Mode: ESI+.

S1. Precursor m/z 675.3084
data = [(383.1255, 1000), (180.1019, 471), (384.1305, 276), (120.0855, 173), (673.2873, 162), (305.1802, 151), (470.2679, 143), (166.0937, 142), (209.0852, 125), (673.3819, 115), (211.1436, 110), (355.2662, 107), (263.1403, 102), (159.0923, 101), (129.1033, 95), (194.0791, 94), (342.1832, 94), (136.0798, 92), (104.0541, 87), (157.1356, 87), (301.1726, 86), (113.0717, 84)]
By mass alone: 159.0923 C10H11N2+, 113.0717 C5H9N2O+. Elutes at 276 s.

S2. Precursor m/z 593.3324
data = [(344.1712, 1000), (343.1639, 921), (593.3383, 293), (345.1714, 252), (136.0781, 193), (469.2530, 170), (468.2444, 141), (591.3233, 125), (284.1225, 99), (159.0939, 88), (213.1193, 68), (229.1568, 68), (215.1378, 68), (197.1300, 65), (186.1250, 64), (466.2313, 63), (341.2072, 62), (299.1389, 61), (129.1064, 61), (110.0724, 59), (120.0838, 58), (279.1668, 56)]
Ion formula C33H45N4O6+; adduct and structure open. A better scan would help confirm this. Elutes at 277 s.

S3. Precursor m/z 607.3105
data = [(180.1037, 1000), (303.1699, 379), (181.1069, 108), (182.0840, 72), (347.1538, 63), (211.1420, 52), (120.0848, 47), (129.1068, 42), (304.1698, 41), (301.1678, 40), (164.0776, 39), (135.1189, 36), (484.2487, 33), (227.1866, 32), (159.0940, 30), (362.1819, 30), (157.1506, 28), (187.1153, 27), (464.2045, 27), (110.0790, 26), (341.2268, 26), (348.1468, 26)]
Ion formula probably C33H43N4O7+. A better scan would help confirm this. Much of the strong signal is not assigned to this ion. Elutes at 283 s.

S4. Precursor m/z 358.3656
data = [(358.3679, 1000, "C22H48NO2+ precursor"), (202.2164, 267, "C12H28NO+ (loss of C10H20O)"), (184.2058, 115, "C12H26N+ (loss of C10H22O2)"), (197.1335, 46), (147.1180, 41), (203.2236, 38), (159.1200, 35), (149.1318, 32, "C11H17+"), (173.0952, 31), (149.0976, 26), (265.1630, 26), (145.1040, 26), (223.1536, 26), (121.1024, 26), (183.1187, 26), (175.1498, 25), (169.1042, 24), (115.0578, 23), (187.1482, 22), (235.1572, 22), (273.1848, 21), (219.1440, 21)]
Ion formula probably C22H48NO2+. Elutes at 285 s.
Chance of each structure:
Butyl stearate, CCCCCCCCCCCCCCCCCC(=O)OCCCC as [M+NH4]+: 0.07
2-[decyl(2-hydroxyethyl)amino]decan-1-ol, CCCCCCCCCCN(CCO)C(CO)CCCCCCCC as [M+H]+: 0.03
other: 0.90

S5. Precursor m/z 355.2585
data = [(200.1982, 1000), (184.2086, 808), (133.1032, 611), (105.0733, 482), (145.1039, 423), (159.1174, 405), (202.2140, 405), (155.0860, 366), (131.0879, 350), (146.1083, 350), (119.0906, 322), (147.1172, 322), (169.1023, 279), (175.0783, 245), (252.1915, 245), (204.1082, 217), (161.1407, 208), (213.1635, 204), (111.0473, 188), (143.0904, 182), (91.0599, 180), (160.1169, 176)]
By mass alone: 155.0860 C12H11+, 147.1172 C11H15+. Elutes at 292 s.

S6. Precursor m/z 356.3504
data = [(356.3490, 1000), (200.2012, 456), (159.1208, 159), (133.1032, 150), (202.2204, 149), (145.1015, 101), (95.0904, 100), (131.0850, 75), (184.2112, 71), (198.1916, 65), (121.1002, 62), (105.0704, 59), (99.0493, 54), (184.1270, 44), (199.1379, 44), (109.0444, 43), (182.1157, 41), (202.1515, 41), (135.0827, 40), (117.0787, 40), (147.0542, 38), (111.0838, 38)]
By mass alone: 145.1015 C11H13+, 131.0850 C10H11+, 105.0704 C8H9+. Elutes at 294 s.

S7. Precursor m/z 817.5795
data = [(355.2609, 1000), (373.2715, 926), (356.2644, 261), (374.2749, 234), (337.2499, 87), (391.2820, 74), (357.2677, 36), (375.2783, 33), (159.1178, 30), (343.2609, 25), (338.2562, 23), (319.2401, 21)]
Ion formula C48H81O10+; adduct and structure open. A better scan would help confirm this. Elutes at 298 s.

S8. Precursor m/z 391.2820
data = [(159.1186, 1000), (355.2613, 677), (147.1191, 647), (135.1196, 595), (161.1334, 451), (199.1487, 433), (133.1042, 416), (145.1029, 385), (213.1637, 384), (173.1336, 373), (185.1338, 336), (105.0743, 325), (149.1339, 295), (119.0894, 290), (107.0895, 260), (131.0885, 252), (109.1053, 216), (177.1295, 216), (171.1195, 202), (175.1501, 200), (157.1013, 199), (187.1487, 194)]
Ion formula C24H39O4+; adduct and structure open. A better scan would help confirm this. Much of the strong signal is not assigned to this ion. Elutes at 298 s.

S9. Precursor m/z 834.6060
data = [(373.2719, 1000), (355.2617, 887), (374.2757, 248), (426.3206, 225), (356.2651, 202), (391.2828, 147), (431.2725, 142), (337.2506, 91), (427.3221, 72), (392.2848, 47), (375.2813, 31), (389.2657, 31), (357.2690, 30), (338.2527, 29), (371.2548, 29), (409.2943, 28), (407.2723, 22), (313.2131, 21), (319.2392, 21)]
Ion formula C48H84NO10+; adduct and structure open. This ion alone may not settle the call. Elutes at 299 s.

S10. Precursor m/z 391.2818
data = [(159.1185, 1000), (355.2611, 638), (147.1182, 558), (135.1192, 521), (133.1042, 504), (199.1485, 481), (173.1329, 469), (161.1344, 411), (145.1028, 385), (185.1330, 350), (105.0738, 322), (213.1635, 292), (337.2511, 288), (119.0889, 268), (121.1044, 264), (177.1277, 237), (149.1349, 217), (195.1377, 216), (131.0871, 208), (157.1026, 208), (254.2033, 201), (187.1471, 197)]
Ion formula C24H39O4+; adduct and structure open. A better scan would help confirm this. Elutes at 299 s.

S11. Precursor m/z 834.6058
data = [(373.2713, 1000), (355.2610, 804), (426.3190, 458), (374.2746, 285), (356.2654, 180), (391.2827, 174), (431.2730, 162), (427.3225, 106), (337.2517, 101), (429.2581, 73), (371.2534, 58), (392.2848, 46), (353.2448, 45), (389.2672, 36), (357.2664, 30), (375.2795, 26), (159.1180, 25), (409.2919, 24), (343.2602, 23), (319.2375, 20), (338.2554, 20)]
Ion formula C48H84NO10+; adduct and structure open. This ion alone may not settle the call. Elutes at 300 s.

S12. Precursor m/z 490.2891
data = [(234.1485, 1000, "C14H20NO2+"), (116.0754, 188), (86.1012, 185), (235.1538, 151), (229.1567, 87), (262.1412, 85), (117.0741, 38), (160.1279, 36), (355.2601, 33), (173.1342, 31), (187.1477, 30), (236.1526, 28), (249.1593, 28), (161.0963, 23), (356.2547, 22), (87.1053, 22), (263.1425, 22), (230.0926, 22), (230.1482, 21), (149.0983, 21), (147.1219, 21), (133.1044, 20)]
Ion formula probably C26H40N3O6+. A better scan would help confirm this. Elutes at 301 s.

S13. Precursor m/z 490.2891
data = [(234.1493, 1000, "C14H20NO2+"), (86.1014, 505), (116.0741, 405), (235.1531, 137), (262.1429, 127, "C15H20NO3+"), (253.1106, 97), (175.1496, 95), (123.1230, 90), (206.1319, 89), (116.0533, 88), (213.1651, 88, "C16H21+"), (371.2579, 87, "C24H35O3+ (loss of C2H5N3O3)"), (263.1479, 86), (147.1209, 84), (107.0875, 84), (120.0836, 83), (237.1513, 79), (107.0512, 78), (229.1513, 74), (355.2634, 73, "C24H35O2+ (loss of C2H5N3O4)"), (149.1348, 71), (225.1574, 70)]
Ion formula probably C26H40N3O6+. Elutes at 302 s.

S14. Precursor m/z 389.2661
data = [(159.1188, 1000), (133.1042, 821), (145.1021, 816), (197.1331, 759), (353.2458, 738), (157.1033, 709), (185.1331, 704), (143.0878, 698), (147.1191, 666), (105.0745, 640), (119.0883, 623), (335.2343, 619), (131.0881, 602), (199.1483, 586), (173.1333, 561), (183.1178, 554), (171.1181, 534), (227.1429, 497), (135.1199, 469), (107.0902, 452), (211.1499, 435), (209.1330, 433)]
Ion formula C24H37O4+; adduct and structure open. A better scan would help confirm this. Much of the strong signal is not assigned to this ion. Elutes at 305 s.

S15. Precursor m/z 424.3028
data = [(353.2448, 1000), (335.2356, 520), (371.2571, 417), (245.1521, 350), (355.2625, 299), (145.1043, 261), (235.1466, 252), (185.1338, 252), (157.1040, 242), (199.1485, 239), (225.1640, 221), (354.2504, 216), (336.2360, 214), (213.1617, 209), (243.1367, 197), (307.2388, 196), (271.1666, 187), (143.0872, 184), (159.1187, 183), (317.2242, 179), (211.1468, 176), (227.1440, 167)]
Ion formula probably C24H42NO5+. A better scan would help confirm this. Elutes at 306 s.

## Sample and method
Organism or sample type: Mus musculus
Acquired on: maXis 4G
Preparation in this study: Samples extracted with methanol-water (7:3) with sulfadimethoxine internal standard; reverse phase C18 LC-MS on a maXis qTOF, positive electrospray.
Run details: treatment: taurocholic acid gavage; material: caecum; extract: methanol-water (7:3)
Project: Bile acids gavage experiment
Keywords: bile acids, mice
Repository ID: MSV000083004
